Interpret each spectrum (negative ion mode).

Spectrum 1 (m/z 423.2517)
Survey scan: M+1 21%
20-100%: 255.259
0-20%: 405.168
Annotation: Tentative composition C20H40O7P-. Much of the strong signal is not assigned to this ion. Observed at 67.3 min. Energy setting: 35.

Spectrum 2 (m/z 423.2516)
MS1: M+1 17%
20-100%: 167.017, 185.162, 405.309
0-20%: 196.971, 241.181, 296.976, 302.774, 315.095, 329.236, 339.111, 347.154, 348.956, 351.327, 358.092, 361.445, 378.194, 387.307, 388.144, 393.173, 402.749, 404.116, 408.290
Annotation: Tentative composition C20H40O7P-. Much of the strong signal is not assigned to this ion. Observed at 67.4 min. Energy setting: 35.

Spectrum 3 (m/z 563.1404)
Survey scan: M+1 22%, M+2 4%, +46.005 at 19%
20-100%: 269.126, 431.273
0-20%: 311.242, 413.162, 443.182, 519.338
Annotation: Composition C26H27O14-; not identified further. This scan alone may not settle the call. Observed at 67.4 min. Energy setting: 35.

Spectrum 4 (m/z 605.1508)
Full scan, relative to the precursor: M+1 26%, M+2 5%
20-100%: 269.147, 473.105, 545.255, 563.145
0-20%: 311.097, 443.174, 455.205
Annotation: Composition C28H29O15-; not identified further. This scan alone may not settle the call. Much of the strong signal is not assigned to this ion. Observed at 67.6 min. Energy setting: 35.

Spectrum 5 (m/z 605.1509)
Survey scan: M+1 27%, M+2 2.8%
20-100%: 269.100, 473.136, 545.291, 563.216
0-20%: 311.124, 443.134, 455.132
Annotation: Composition C28H29O15-; not identified further. This scan alone may not settle the call. Much of the strong signal is not assigned to this ion. Observed at 67.6 min. Energy setting: 35.

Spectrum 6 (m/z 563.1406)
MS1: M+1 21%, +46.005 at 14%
20-100%: 269.102 [C13H17O6-], 431.163
0-20%: 311.126, 413.282, 443.171, 519.201, 526.159, 545.045
Annotation: Likely formula C26H28O14 ([M-H]-, ion C26H27O14-). This scan alone may not settle the call. Confidence 0.72. Observed at 67.7 min. Energy setting: 35.
Structure candidates for C26H28O14 [M-H]-, most likely first: Apiin, O=c1cc(-c2ccc(O)cc2)oc2cc(OC3OC(CO)C(O)C(O)C3OC3OCC(O)(CO)C3O)cc(O)c12 0.30; O=c1cc(-c2ccc(O)cc2)oc2cc(OC3OC(CO)C(OC4OCC(O)(CO)C4O)C(O)C3O)cc(O)c12 0.05; O=c1cc(-c2ccc(OC3OC(CO)C(OC4OC(CO)C(O)C4O)C(O)C3O)cc2)oc2cc(O)cc(O)c12 0.04; O=c1cc(-c2ccc(O)cc2)oc2cc(OC3OC(CO)C(O)C(O)C3OC3OCC(O)C(O)C3O)cc(O)c12 0.03; lucidin 3-O-beta-primveroside, O=C1c2ccccc2C(=O)c2c1cc(OC1OC(COC3OCC(O)C(O)C3O)C(O)C(O)C1O)c(CO)c2O 0.03; something else 0.55

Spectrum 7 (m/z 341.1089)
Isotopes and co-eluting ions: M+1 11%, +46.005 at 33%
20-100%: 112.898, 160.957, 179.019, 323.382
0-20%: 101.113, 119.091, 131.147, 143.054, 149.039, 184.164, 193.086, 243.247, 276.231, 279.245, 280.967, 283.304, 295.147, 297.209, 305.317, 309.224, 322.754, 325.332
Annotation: Tentative composition C12H21O11-. Much of the strong signal is not assigned to this ion. Observed at 67.8 min. Energy setting: 35.

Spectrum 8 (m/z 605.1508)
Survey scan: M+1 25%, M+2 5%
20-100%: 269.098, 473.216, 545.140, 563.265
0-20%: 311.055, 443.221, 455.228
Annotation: Tentative composition C28H29O15-. This scan alone may not settle the call. Much of the strong signal is not assigned to this ion. Observed at 67.9 min. Energy setting: 35.

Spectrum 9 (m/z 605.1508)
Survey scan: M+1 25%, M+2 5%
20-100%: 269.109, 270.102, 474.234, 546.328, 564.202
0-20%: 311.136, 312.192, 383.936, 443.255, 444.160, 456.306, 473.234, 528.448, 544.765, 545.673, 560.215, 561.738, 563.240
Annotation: Tentative composition C28H29O15-. This scan alone may not settle the call. Much of the strong signal is not assigned to this ion. Observed at 68.0 min. Energy setting: 35.

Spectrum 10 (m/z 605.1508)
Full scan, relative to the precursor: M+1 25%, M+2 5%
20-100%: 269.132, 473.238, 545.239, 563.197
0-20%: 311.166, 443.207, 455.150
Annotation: Tentative composition C28H29O15-. This scan alone may not settle the call. Much of the strong signal is not assigned to this ion. Observed at 68.0 min. Energy setting: 35.

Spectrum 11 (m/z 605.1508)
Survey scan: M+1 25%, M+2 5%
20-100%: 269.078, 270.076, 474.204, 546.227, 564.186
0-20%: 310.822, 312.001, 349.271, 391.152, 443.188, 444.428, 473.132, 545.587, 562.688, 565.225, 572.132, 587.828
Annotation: Tentative composition C28H29O15-. This scan alone may not settle the call. Much of the strong signal is not assigned to this ion. Observed at 68.0 min. Energy setting: 35.

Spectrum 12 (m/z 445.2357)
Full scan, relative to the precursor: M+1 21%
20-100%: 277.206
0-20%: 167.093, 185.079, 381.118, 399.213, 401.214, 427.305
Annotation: No annotation. Observed at 68.0 min. Energy setting: 35.

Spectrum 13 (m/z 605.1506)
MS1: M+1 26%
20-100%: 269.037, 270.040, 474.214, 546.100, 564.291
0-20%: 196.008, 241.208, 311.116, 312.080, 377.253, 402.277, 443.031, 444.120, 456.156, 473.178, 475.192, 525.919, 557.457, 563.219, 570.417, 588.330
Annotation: Composition C28H29O15-; not identified further. This scan alone may not settle the call. Much of the strong signal is not assigned to this ion. Observed at 68.1 min. Energy setting: 35.

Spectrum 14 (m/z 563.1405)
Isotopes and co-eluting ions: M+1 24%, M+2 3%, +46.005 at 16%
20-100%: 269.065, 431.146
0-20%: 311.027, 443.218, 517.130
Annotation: Tentative composition C26H27O14-. This scan alone may not settle the call. Observed at 68.1 min. Energy setting: 35.

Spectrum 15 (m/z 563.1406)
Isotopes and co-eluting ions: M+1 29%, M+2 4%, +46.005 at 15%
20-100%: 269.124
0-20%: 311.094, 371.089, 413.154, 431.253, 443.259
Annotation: Tentative composition C26H27O14-. This scan alone may not settle the call. Observed at 68.1 min. Energy setting: 35.

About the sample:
Listed for the study as a whole: Petroselinum crispum, blank sample
MS platform: LTQ-FT (Thermo Fisher Scientific)
This injection: organism: Petroselinum crispum; cultivar: Paramount; tissue: shoot; treatment: greenhouse grown, 34S labeled
Dataset: LC-MS analysis of parsley
